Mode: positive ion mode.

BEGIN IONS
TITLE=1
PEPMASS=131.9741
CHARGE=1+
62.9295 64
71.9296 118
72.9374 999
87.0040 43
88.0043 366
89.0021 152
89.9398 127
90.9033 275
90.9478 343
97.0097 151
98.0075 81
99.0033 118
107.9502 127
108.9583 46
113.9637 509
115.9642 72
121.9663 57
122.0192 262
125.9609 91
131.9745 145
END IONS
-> Probably not a sample metabolite as such: iron adduct ion, FeC2H6NO2+. RT = 5.2 min

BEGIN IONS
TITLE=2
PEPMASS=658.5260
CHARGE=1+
51.0711 45
57.0704 999 C4H9+
282.1179 77 C10H20NO8+
497.3835 284 C29H53O6+
498.3824 75
589.5154 76
592.3240 100
END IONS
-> Tentatively CCCCC(CC)C(=O)OCC(COC(=O)C(CC)CCCC)(COC(=O)C(CC)CCCC)COC(=O)C(CC)CCCC or a related isomer (C37H68O8, [M+NH4]+). RT = 10.0 min.
Possible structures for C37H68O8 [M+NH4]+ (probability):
- CCCCC(CC)C(=O)OCC(COC(=O)C(CC)CCCC)(COC(=O)C(CC)CCCC)COC(=O)C(CC)CCCC, p=0.43
- CCCC(CCC)C(=O)OCC(COC(=O)C(CCC)CCC)(COC(=O)C(CCC)CCC)COC(=O)C(CCC)CCC, p=0.13
- CC(C)C(C(=O)OCC(COC(=O)C(C(C)C)C(C)C)(COC(=O)C(C(C)C)C(C)C)COC(=O)C(C(C)C)C(C)C)C(C)C, p=0.05
- [3-octanoyloxy-2,2-bis(octanoyloxymethyl)propyl] octanoate, CCCCCCCC(=O)OCC(COC(=O)CCCCCCC)(COC(=O)CCCCCCC)COC(=O)CCCCCCC, p=0.04
- other, p=0.35

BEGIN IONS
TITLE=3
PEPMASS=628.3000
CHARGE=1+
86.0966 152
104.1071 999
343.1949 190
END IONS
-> By mass alone: 104.1071 C5H14NO+, 86.0966 C5H12N+. Commonly read as 104.1071 (choline), 86.0966 (leucine or isoleucine immonium), though other structures fit. Formula: undetermined. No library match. RT = 6.1 min

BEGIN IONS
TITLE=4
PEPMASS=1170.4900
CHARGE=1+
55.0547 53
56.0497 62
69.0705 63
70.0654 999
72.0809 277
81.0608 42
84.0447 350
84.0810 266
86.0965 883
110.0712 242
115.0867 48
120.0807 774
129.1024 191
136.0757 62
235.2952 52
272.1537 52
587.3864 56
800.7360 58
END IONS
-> By mass alone: 136.0757 C8H10NO+, 129.1024 C6H13N2O+, 120.0807 C8H10N+, 110.0712 C5H8N3+, 86.0965 C5H12N+, 84.0810 C5H10N+, 84.0447 C4H6NO+, 72.0809 C4H10N+, 70.0654 C4H8N+, 69.0705 C5H9+, 56.0497 C3H6N+, 55.0547 C4H7+. Commonly read as 120.0807 (phenylalanine immonium), 110.0712 (histidine immonium), 86.0965 (leucine or isoleucine immonium), though other structures fit. Formula: undetermined. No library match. RT = 4.7 min

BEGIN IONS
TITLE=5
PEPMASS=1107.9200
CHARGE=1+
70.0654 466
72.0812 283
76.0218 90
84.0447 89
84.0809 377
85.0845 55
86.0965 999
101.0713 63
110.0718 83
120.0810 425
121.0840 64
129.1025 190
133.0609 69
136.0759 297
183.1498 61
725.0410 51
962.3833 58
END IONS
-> By mass alone: 136.0759 C8H10NO+, 129.1025 C6H13N2O+, 120.0810 C8H10N+, 101.0713 C4H9N2O+, 86.0965 C5H12N+, 84.0809 C5H10N+, 84.0447 C4H6NO+, 72.0812 C4H10N+, 70.0654 C4H8N+. Commonly read as 136.0759 (tyrosine immonium), 120.0810 (phenylalanine immonium), 86.0965 (leucine or isoleucine immonium), though other structures fit. Formula: undetermined. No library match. RT = 5.3 min

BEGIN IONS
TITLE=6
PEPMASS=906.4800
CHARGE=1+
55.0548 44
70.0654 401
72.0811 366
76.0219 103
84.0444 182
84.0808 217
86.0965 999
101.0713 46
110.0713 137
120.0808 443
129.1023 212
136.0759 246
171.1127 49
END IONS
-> By mass alone: 136.0759 C8H10NO+, 129.1023 C6H13N2O+, 120.0808 C8H10N+, 110.0713 C5H8N3+, 86.0965 C5H12N+, 84.0808 C5H10N+, 84.0444 C4H6NO+, 72.0811 C4H10N+, 70.0654 C4H8N+. Commonly read as 136.0759 (tyrosine immonium), 120.0808 (phenylalanine immonium), 86.0965 (leucine or isoleucine immonium), though other structures fit. Formula: undetermined. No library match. RT = 5.2 min

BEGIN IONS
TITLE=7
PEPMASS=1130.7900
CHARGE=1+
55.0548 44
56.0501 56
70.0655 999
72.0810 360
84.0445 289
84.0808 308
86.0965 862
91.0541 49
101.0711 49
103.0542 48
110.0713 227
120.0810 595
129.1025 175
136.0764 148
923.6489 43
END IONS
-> By mass alone: 136.0764 C8H10NO+, 129.1025 C6H13N2O+, 120.0810 C8H10N+, 110.0713 C5H8N3+, 86.0965 C5H12N+, 84.0808 C5H10N+, 84.0445 C4H6NO+, 72.0810 C4H10N+, 70.0655 C4H8N+, 56.0501 C3H6N+. Commonly read as 120.0810 (phenylalanine immonium), 110.0713 (histidine immonium), 86.0965 (leucine or isoleucine immonium), though other structures fit. Formula: undetermined. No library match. RT = 4.6 min

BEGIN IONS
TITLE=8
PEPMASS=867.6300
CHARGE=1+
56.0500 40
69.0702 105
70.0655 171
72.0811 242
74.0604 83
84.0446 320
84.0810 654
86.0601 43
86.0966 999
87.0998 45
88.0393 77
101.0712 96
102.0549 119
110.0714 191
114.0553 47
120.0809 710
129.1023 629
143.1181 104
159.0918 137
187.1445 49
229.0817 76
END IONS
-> By mass alone: 159.0918 C10H11N2+, 143.1181 C7H15N2O+, 129.1023 C6H13N2O+, 120.0809 C8H10N+, 110.0714 C5H8N3+, 102.0549 C4H8NO2+, 101.0712 C4H9N2O+, 88.0393 C3H6NO2+, 86.0966 C5H12N+, 84.0810 C5H10N+, 84.0446 C4H6NO+, 74.0604 C3H8NO+, 72.0811 C4H10N+, 70.0655 C4H8N+, 69.0702 C5H9+. Commonly read as 120.0809 (phenylalanine immonium), 110.0714 (histidine immonium), 86.0966 (leucine or isoleucine immonium), though other structures fit. Formula: undetermined. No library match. RT = 4.3 min

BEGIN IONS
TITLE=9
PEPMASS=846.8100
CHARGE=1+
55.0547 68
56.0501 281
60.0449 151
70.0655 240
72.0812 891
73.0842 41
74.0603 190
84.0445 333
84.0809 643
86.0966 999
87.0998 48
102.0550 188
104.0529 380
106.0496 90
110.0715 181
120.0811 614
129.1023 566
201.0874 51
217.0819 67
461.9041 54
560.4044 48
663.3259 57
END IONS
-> By mass alone: 129.1023 C6H13N2O+, 120.0811 C8H10N+, 110.0715 C5H8N3+, 106.0496 C3H8NO3+, 102.0550 C4H8NO2+, 86.0966 C5H12N+, 84.0809 C5H10N+, 84.0445 C4H6NO+, 74.0603 C3H8NO+, 72.0812 C4H10N+, 70.0655 C4H8N+, 60.0449 C2H6NO+, 56.0501 C3H6N+, 55.0547 C4H7+. Commonly read as 120.0811 (phenylalanine immonium), 110.0715 (histidine immonium), 86.0966 (leucine or isoleucine immonium), though other structures fit. Formula: undetermined. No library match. RT = 4.2 min

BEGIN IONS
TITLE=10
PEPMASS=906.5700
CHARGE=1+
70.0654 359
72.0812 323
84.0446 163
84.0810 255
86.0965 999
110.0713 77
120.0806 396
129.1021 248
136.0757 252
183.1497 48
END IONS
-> By mass alone: 136.0757 C8H10NO+, 129.1021 C6H13N2O+, 120.0806 C8H10N+, 110.0713 C5H8N3+, 86.0965 C5H12N+, 84.0810 C5H10N+, 84.0446 C4H6NO+, 72.0812 C4H10N+, 70.0654 C4H8N+. Commonly read as 136.0757 (tyrosine immonium), 120.0806 (phenylalanine immonium), 86.0965 (leucine or isoleucine immonium), though other structures fit. Formula: undetermined. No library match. RT = 5.3 min

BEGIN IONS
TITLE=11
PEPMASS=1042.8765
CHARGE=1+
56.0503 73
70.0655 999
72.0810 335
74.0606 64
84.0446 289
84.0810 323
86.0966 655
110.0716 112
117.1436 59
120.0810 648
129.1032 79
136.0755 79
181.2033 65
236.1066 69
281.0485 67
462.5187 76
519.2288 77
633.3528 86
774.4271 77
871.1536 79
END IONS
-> By mass alone: 136.0755 C8H10NO+, 120.0810 C8H10N+, 110.0716 C5H8N3+, 86.0966 C5H12N+, 84.0810 C5H10N+, 84.0446 C4H6NO+, 74.0606 C3H8NO+, 72.0810 C4H10N+, 70.0655 C4H8N+. Commonly read as 120.0810 (phenylalanine immonium), 86.0966 (leucine or isoleucine immonium), 84.0810 (lysine or pipecolate immonium), though other structures fit. Formula: undetermined. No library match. RT = 4.5 min

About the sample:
Sample origin: Mus musculus
MS platform: Q Exactive
Study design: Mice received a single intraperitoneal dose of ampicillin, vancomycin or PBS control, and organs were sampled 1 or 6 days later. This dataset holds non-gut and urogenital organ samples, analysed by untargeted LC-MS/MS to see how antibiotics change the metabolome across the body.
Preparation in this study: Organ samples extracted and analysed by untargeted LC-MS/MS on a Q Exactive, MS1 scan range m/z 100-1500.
Sex: female
Project: ABX 3D Mouse Plates 22-28
Keywords: 3DMouse
